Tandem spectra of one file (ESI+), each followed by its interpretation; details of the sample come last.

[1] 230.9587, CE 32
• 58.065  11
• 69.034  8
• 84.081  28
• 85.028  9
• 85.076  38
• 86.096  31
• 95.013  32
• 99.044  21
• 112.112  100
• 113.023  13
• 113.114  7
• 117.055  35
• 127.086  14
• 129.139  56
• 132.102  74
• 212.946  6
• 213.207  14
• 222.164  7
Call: By mass alone: 95.013 C5H3O2+. Retention 1.6 min.

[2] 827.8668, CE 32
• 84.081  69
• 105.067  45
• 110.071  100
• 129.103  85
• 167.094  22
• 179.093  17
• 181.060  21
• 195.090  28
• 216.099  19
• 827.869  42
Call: By mass alone: 129.103 C6H13N2O+, 110.071 C5H8N3+, 84.081 C5H10N+. Commonly read as 110.071 (histidine immonium), 84.081 (lysine or pipecolate immonium), though other structures fit. Retention 1.6 min.

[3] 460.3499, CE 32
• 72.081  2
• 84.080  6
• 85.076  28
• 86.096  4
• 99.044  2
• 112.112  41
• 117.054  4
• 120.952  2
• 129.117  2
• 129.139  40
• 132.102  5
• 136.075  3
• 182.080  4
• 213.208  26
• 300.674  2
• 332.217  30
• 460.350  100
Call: By mass alone: 136.075 C8H10NO+, 132.102 C6H14NO2+, 129.139 C7H17N2+, 117.054 C5H9O3+, 112.112 C7H14N+, 86.096 C5H12N+, 85.076 C4H9N2+, 72.081 C4H10N+. Retention 1.6 min.

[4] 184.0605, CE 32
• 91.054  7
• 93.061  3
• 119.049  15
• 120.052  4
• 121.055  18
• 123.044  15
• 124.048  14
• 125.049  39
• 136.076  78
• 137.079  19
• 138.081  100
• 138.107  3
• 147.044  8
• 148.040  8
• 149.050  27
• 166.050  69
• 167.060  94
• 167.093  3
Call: Precursor loses H2O to 166.050. The ion is C8H10NO4+. Another ion of the same compound would help confirm this. Much of the strong signal is not assigned to this ion. The spectrum may be mixed. Retention 1.6 min.

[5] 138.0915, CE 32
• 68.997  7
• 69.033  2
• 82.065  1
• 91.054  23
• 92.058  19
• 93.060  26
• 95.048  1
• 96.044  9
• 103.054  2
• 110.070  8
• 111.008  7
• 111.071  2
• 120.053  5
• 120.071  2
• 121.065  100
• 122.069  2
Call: Precursor loses NH3 to 121.065. By mass alone: 121.065 C8H9O+, 96.044 C5H6NO+, 91.054 C7H7+. Commonly read as 91.054 (benzyl or tropylium), though other structures fit. Ranked ion formulas (unconfirmed): C8H12NO+, score 0.87. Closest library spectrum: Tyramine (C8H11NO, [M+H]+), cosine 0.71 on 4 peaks; too weak to name it. The spectrum may be mixed. Retention 1.6 min.

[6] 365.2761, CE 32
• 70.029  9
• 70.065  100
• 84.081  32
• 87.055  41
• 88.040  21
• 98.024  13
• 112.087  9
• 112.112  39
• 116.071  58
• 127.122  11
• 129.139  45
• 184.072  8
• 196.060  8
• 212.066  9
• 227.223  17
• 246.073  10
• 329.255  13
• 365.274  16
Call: By mass alone: 129.139 C7H17N2+, 116.071 C5H10NO2+, 112.112 C7H14N+, 98.024 C4H4NO2+, 88.040 C3H6NO2+, 87.055 C3H7N2O+, 84.081 C5H10N+, 70.065 C4H8N+. Commonly read as 84.081 (lysine or pipecolate immonium), 70.065 (proline immonium), though other structures fit. The spectrum may be mixed. Retention 1.7 min.

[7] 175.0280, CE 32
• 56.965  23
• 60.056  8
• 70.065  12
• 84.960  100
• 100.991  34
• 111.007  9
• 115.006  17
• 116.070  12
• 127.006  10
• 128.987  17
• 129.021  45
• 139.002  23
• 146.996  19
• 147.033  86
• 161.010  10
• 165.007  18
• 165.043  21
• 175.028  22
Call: Precursor loses CO to 147.033, CH2O2 to 129.021. By mass alone: 70.065 C4H8N+. The spectrum may be mixed. Retention 1.7 min.

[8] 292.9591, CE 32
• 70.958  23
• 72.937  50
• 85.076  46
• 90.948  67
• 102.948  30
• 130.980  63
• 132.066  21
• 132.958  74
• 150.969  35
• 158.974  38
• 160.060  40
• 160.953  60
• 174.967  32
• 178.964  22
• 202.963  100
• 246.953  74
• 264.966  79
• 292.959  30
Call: Reads as inorganic or metal-containing ion. Retention 1.7 min.

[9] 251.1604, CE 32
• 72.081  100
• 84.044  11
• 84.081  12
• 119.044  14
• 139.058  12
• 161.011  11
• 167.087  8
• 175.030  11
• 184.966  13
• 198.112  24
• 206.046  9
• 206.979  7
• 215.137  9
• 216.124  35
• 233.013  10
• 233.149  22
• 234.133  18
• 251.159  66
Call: Precursor loses H2O to 233.149, H2O + NH3 to 216.124. By mass alone: 84.081 C5H10N+, 72.081 C4H10N+. Retention 1.7 min.

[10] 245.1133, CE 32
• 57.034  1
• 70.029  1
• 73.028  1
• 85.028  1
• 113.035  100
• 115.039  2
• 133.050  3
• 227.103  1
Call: Ion C10H17N2O5+, likely [M+H]+ of C10H16N2O5; structure open. The spectrum may be mixed. Retention 1.7 min.

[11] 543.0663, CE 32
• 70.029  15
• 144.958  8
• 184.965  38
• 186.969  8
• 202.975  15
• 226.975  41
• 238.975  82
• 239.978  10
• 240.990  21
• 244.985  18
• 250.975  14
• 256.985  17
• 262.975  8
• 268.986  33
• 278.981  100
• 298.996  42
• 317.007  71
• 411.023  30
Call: Reads as inorganic or metal-containing ion. Retention 1.7 min.

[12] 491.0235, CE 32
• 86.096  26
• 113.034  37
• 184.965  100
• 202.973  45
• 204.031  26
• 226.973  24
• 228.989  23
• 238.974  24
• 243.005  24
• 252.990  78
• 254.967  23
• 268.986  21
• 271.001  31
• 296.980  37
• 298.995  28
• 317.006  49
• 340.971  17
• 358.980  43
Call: By mass alone: 113.034 C4H5N2O2+, 86.096 C5H12N+. Commonly read as 86.096 (leucine or isoleucine immonium), though other structures fit. Retention 1.8 min.

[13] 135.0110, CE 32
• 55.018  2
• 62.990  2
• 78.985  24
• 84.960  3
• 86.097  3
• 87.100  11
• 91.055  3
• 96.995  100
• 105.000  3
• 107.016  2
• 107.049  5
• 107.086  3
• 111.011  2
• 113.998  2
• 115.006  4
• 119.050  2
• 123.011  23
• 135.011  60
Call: Fragment formulas: 96.995 CH5O3S+, 78.985 CH3O2S+. Tentative composition C4H7O3S+. Retention 1.8 min.
Chance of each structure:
- oxiran-2-ylmethyl methanesulfonate, CS(=O)(=O)OCC1CO1 as [M+H-H2O]+ (0.10)
- prop-2-ynyl methanesulfonate, C#CCOS(C)(=O)=O as [M+H]+ (0.05)
- oxetan-3-yl methanesulfonate, CS(=O)(=O)OC1COC1 as [M+H-H2O]+ (0.03)
- other (0.82)

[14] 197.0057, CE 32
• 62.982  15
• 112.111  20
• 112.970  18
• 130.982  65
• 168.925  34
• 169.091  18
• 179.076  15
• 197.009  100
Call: Reads as inorganic or metal-containing ion. Retention 1.8 min.

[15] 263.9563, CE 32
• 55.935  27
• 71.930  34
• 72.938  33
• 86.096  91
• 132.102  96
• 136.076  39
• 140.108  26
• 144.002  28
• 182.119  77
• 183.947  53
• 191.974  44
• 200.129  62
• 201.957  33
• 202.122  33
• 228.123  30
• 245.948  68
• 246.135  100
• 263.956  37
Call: Unassigned. Retention 1.9 min.

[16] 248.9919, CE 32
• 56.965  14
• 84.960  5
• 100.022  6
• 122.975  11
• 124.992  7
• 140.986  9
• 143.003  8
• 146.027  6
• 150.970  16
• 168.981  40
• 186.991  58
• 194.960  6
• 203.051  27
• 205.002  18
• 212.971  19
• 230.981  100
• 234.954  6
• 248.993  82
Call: Precursor loses H2O to 230.981, 2 H2O to 212.971, CO2 to 205.002. Retention 1.9 min.

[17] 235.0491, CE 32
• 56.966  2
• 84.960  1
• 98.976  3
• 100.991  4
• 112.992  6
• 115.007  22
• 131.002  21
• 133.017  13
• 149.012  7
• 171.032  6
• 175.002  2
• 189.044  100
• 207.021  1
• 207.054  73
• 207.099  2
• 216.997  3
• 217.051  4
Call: Precursor loses CO to 207.054, CH2O2 to 189.044. The spectrum may be mixed. Retention 1.9 min.

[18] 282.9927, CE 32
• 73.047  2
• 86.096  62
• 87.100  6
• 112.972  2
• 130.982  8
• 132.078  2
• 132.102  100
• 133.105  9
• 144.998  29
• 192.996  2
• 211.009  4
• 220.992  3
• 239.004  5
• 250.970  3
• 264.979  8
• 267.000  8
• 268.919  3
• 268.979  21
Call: No confident match or formula. Retention 1.9 min.

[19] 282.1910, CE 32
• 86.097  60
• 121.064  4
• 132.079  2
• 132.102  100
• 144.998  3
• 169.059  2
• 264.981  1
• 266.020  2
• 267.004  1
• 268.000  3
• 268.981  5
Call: Ion C12H28NO6+, likely [M+H]+ of C12H27NO6; structure open. Retention 1.9 min.
Chance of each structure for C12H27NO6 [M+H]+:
- OCCOCCOCCOCCN(CCO)CCO (0.19)
- OCCOCCNCCOCCOCCOCCO (0.07)
- other (0.74)

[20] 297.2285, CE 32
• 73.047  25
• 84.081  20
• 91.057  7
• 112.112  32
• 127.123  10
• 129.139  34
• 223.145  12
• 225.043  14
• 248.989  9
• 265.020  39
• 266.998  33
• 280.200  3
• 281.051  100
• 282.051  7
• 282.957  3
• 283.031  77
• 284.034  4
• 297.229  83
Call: Reads as metal adduct ion. The spectrum may be mixed. Retention 1.9 min.

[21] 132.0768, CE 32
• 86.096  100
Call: The ion is C4H10N3O2+. Another ion of the same compound would help confirm this. Much of the strong signal is not assigned to this ion. The spectrum may be mixed. Retention 1.9 min.

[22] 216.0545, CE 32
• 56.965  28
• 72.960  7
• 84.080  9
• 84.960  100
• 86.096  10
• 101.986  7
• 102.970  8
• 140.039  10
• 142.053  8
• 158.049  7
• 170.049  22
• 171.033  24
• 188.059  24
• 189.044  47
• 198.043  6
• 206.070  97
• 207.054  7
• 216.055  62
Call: Reads as calcium adduct ion (CaC7H14NO4+). Retention 2.0 min.

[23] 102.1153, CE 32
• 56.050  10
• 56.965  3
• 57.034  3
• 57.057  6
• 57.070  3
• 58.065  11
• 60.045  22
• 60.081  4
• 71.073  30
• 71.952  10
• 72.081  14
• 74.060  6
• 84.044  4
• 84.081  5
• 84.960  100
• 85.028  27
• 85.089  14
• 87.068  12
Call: By mass alone: 72.081 C4H10N+, 58.065 C3H8N+. The spectrum may be mixed. Retention 2.0 min.

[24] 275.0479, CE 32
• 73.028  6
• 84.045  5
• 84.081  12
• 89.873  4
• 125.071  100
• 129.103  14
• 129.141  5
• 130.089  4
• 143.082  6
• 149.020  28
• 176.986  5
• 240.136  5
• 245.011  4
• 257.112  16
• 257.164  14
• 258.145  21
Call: By mass alone: 84.045 C4H6NO+, 73.028 C3H5O2+. Retention 2.1 min.

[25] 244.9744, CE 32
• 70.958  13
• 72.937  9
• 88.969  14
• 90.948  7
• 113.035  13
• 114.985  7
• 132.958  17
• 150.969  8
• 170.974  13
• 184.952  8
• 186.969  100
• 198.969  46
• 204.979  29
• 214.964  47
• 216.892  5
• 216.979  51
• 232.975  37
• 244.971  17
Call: Reads as inorganic or metal-containing ion. Retention 2.1 min.

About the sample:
Organism: Homo sapiens
MS platform: Thermo Q Exactive HF-X Orbitrap
Material: seminal plasma
Clinical group: low semen quality
Birth outcome: Not-live birth
Sample: chromatography: Reversed phase; Acquity UPLC HSS T3 C18 (100 x 2.1mm, 1.8um); seminal quality: LSQ
Study: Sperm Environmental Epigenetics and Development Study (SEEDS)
